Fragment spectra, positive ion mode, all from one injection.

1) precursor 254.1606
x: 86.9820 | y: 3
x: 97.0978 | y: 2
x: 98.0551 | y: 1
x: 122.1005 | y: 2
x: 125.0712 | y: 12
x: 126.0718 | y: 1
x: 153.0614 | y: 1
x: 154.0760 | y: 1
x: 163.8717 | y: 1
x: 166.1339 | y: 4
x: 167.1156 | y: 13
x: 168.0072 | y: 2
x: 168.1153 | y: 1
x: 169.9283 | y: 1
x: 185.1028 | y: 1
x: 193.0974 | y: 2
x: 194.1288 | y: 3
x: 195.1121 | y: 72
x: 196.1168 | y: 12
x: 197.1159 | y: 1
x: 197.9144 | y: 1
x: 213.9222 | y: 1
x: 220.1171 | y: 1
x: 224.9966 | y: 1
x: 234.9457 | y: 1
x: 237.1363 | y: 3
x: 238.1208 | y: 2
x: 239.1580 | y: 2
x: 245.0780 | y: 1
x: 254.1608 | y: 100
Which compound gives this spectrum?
[M+H]+ of C11H19N5O2; a weak lead is Verpacamide A, NC(N)=NCCCC1NC(=O)C2CCCN2C1=O or something close to it. Likely class: Carboxylic acids and derivatives. This scan alone may not settle the call. RT 99 s.
Peak formulas, by exact mass: 254.1608: C11H20N5O2+ (precursor); 195.1121: C10H15N2O2+ loss of CH5N3; 194.1288: C10H16N3O+ loss of CH4N2O; 167.1156: C7H13N5+•; 166.1339: C9H16N3+ loss of C2H4N2O2; 125.0712: C6H9N2O+ loss of C5H11N3O
Chance of each structure for C11H19N5O2 [M+H]+: 0.55 Verpacamide A, NC(N)=NCCCC1NC(=O)C2CCCN2C1=O; 0.45 not listed

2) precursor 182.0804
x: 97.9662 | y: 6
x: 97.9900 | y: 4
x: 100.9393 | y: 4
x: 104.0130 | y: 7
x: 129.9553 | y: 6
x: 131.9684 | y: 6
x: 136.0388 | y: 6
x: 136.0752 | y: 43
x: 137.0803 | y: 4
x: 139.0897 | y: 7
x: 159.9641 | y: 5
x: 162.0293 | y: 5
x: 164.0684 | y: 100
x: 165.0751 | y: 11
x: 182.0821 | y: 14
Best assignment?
The ion is C9H12NO3+. This scan alone may not settle the call. RT 142 s.

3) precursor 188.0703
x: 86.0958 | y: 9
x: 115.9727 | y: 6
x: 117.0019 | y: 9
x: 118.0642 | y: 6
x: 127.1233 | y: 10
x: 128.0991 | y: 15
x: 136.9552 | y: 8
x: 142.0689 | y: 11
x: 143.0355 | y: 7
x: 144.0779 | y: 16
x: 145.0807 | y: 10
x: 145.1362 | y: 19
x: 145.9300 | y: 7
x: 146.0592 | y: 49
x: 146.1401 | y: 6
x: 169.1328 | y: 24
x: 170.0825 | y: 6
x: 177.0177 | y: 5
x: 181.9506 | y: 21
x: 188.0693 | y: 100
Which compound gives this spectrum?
The ion is C11H10NO2+. RT 129 s.

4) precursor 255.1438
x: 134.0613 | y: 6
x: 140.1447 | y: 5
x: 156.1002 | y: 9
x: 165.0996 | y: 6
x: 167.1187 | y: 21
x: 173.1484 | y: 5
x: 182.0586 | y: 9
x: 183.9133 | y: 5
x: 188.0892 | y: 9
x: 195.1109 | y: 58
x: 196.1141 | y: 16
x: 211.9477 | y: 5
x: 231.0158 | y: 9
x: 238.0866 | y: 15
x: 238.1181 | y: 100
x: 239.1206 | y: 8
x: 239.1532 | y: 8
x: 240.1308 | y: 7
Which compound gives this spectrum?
Tentative composition C11H19N4O3+. This scan alone may not settle the call. RT 114 s.

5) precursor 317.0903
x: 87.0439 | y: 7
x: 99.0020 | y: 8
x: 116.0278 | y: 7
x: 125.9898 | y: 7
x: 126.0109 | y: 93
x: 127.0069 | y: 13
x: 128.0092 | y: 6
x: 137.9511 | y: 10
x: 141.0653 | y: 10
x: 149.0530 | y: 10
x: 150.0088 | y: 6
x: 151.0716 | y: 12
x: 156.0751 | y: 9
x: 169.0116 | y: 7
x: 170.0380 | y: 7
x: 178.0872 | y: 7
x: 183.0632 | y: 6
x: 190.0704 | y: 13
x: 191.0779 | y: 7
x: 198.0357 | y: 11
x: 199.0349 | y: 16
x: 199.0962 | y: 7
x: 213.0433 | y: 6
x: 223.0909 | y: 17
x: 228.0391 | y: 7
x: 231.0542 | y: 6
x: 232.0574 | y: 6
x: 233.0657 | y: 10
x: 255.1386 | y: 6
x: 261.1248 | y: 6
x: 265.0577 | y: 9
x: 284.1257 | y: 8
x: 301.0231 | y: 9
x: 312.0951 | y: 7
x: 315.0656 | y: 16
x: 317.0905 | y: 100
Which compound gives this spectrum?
Low-mass fragments fit 141.0653 C6H9N2O2+, 87.0439 C4H7O2+. RT 136 s.

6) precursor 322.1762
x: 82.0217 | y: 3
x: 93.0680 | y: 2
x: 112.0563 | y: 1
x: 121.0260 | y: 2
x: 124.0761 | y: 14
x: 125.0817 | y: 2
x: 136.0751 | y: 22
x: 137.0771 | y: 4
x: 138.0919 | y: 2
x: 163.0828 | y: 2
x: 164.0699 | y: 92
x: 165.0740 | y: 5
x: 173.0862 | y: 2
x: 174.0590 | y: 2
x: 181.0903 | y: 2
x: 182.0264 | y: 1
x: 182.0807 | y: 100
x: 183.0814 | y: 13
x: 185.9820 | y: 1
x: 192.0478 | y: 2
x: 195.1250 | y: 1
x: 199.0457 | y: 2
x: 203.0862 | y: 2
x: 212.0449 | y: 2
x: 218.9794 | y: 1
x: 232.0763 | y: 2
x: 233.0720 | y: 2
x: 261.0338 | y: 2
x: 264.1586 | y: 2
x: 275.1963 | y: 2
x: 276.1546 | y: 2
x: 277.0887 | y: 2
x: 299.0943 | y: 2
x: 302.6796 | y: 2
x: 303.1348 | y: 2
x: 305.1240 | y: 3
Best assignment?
Tentative composition C16H24N3O4+. RT 142 s.
Peak formulas, by exact mass: 182.0807: C9H12NO3+ loss of C7H12N2O; 164.0699: C9H10NO2+ loss of C7H14N2O2; 136.0751: C8H10NO+ loss of C8H14N2O3; 124.0761: C7H10NO+ loss of C9H14N2O3

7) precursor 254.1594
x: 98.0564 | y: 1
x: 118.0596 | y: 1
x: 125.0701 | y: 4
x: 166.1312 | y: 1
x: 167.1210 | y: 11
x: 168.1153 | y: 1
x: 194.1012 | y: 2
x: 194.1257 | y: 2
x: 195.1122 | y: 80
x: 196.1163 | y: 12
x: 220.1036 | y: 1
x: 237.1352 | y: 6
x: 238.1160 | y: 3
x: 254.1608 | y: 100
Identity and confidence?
[M+H]+ of C11H19N5O2; a weak lead is Verpacamide A, NC(N)=NCCCC1NC(=O)C2CCCN2C1=O or something close to it. This scan alone may not settle the call. RT 100 s.
Peak formulas, by exact mass: 254.1608: C11H20N5O2+ (precursor); 195.1122: C10H15N2O2+ loss of CH5N3; 125.0701: C6H9N2O+ loss of C5H11N3O
Chance of each structure for C11H19N5O2 [M+H]+: 0.50 Verpacamide A, NC(N)=NCCCC1NC(=O)C2CCCN2C1=O; 0.50 not listed

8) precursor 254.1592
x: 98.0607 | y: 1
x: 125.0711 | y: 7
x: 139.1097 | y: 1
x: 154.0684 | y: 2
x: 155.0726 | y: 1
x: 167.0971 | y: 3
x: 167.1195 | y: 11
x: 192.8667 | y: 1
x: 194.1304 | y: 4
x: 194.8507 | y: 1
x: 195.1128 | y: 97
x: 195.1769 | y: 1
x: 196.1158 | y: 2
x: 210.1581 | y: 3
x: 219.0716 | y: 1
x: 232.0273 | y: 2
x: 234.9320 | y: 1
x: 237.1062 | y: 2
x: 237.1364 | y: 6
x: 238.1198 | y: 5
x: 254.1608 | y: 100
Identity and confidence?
Tentative composition C11H20N5O2+. This scan alone may not settle the call. RT 96 s.
Peak formulas, by exact mass: 254.1608: C11H20N5O2+ (precursor); 195.1128: C10H15N2O2+ loss of CH5N3; 125.0711: C6H9N2O+ loss of C5H11N3O
Chance of each structure for C11H19N5O2 [M+H]+: 0.35 Verpacamide A, NC(N)=NCCCC1NC(=O)C2CCCN2C1=O; 0.65 not listed

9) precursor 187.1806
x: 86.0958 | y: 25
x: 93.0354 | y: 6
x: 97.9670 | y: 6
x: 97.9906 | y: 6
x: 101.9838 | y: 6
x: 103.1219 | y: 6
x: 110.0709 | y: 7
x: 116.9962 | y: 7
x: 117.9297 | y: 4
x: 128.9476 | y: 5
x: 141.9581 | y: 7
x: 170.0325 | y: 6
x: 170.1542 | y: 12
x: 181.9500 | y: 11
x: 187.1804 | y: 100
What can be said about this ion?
Ion C10H23N2O+, likely [M+H]+ of C10H22N2O; structure open. RT 141 s.

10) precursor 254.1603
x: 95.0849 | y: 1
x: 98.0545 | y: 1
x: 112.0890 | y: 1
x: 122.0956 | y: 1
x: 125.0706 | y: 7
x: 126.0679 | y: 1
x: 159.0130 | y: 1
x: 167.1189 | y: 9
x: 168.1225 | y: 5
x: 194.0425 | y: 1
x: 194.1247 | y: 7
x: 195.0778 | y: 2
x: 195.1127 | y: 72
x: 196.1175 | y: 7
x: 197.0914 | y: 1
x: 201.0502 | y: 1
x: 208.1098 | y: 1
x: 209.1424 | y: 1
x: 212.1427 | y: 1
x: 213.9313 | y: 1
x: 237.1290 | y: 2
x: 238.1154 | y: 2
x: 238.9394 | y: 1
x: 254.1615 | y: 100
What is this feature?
[M+H]+ of C11H19N5O2; a weak lead is Verpacamide A, NC(N)=NCCCC1NC(=O)C2CCCN2C1=O or something close to it. This scan alone may not settle the call. RT 106 s.
Peak formulas, by exact mass: 254.1615: C11H20N5O2+ (precursor); 195.1127: C10H15N2O2+ loss of CH5N3; 125.0706: C6H9N2O+ loss of C5H11N3O
Chance of each structure for C11H19N5O2 [M+H]+: 0.59 Verpacamide A, NC(N)=NCCCC1NC(=O)C2CCCN2C1=O; 0.41 not listed

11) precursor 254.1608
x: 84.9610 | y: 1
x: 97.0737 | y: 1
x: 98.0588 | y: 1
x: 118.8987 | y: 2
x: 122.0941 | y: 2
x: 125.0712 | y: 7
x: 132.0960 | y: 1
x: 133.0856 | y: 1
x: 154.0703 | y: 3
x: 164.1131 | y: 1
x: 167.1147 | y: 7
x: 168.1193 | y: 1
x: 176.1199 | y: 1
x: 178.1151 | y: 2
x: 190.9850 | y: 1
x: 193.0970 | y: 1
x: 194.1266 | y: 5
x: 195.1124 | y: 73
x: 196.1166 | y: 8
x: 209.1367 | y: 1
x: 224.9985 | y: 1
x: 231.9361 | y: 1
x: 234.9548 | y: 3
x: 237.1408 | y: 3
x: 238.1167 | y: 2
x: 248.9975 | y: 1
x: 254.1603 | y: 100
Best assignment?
[M+H]+ of C11H19N5O2; a weak lead is Verpacamide A, NC(N)=NCCCC1NC(=O)C2CCCN2C1=O or something close to it. This scan alone may not settle the call. RT 103 s.
Peak formulas, by exact mass: 254.1603: C11H20N5O2+ (precursor); 195.1124: C10H15N2O2+ loss of CH5N3; 125.0712: C6H9N2O+ loss of C5H11N3O
Chance of each structure for C11H19N5O2 [M+H]+: 0.55 Verpacamide A, NC(N)=NCCCC1NC(=O)C2CCCN2C1=O; 0.45 not listed

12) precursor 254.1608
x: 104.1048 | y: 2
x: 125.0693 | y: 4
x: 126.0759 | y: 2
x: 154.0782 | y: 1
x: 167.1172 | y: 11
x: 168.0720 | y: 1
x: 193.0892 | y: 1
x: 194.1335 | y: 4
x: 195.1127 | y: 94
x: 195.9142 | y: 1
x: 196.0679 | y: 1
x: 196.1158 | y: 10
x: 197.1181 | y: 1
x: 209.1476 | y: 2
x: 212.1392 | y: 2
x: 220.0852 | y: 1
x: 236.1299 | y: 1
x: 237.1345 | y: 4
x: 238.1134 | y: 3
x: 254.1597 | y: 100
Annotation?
[M+H]+ of C11H19N5O2; a weak lead is Verpacamide A, NC(N)=NCCCC1NC(=O)C2CCCN2C1=O or something close to it. RT 106 s.
Peak formulas, by exact mass: 254.1597: C11H20N5O2+ (precursor); 237.1345: C11H17N4O2+ loss of NH3; 195.1127: C10H15N2O2+ loss of CH5N3; 167.1172: C9H15N2O+ loss of C2H5N3O
Chance of each structure for C11H19N5O2 [M+H]+: 0.58 Verpacamide A, NC(N)=NCCCC1NC(=O)C2CCCN2C1=O; 0.42 not listed

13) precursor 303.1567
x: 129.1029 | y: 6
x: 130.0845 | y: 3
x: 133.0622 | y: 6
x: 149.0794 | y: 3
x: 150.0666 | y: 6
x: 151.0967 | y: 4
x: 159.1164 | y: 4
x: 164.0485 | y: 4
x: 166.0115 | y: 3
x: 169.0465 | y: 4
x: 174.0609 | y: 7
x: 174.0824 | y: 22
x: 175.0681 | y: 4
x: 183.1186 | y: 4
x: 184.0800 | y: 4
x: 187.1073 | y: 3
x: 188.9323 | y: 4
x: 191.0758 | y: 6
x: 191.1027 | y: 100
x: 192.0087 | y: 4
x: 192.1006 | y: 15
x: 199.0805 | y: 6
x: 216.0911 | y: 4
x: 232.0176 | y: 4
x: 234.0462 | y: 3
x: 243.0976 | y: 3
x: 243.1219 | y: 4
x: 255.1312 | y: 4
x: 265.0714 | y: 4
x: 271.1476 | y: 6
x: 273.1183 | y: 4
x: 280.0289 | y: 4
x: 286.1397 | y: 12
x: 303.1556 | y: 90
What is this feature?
Tentative composition C16H24NaO4+. RT 137 s.
Peak formulas, by exact mass: 303.1556: C16H24NaO4+ (precursor); 191.1027: C10H16NaO2+ loss of C6H8O2; 169.0465: C6H10NaO4+ loss of C10H14; 151.0967: C6H15O4+ loss of C10H9Na; 133.0622: C7H10NaO+ loss of C9H14O3

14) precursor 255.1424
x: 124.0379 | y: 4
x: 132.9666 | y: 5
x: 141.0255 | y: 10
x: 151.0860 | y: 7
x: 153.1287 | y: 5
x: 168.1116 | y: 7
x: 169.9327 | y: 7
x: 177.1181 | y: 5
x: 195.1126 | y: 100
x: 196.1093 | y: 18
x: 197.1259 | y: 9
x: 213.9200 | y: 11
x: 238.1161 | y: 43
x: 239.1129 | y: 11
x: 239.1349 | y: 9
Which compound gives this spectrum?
Precursor loses NH3 to 238.1161. Low-mass fragments fit 168.1116 C8H14N3O+. RT 115 s.

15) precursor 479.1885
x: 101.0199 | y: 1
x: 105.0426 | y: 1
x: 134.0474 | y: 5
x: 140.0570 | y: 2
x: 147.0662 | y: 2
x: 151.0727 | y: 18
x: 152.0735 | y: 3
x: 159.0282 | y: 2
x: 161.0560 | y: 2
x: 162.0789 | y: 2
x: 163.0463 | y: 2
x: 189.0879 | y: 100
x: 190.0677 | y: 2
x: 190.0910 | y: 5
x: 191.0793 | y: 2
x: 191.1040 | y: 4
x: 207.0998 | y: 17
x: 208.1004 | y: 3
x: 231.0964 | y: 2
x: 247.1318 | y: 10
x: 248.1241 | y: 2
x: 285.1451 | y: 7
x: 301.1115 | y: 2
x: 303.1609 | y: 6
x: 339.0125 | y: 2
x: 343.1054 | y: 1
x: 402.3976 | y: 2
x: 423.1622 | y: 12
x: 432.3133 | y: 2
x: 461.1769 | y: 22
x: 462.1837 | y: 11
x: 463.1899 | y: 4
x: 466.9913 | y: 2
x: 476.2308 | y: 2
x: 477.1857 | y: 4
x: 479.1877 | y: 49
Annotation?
Tentative composition C20H27N6O8+. RT 143 s.
Peak formulas, by exact mass: 462.1837: C20H26N6O7+•; 461.1769: C20H25N6O7+ loss of H2O; 285.1451: C14H17N6O+ loss of C6H10O7; 247.1318: C15H19O3+; 207.0998: C12H15O3+; 189.0879: C8H9N6+

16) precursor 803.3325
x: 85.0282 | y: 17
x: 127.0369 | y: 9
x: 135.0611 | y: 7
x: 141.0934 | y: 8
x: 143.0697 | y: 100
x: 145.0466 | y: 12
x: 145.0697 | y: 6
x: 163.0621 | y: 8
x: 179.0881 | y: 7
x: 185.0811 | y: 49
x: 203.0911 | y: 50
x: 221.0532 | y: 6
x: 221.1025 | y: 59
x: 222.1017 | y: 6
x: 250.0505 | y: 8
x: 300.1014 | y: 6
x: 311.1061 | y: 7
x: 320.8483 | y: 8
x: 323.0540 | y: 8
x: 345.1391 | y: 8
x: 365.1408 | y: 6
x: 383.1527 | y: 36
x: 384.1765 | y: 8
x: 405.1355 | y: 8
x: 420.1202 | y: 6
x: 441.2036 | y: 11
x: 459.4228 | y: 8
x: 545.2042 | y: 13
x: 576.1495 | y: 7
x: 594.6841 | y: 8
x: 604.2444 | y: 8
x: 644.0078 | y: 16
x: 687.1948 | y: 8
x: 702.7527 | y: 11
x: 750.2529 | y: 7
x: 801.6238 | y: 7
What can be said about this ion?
Low-mass fragments fit 143.0697 C7H11O3+, 85.0282 C4H5O2+. RT 140 s.

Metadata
Sample origin: Homo sapiens
Instrument: maXis impact HD
Study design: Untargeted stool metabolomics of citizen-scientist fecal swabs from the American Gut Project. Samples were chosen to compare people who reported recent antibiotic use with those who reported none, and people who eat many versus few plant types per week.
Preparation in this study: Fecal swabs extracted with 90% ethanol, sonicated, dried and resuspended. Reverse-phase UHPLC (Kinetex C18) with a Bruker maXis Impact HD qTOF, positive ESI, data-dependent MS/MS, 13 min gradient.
Material: stool (fecal swab)
Extract: 90% ethanol-water
Method: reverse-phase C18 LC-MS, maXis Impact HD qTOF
Project: American Gut Phase 1 - Metabolomics
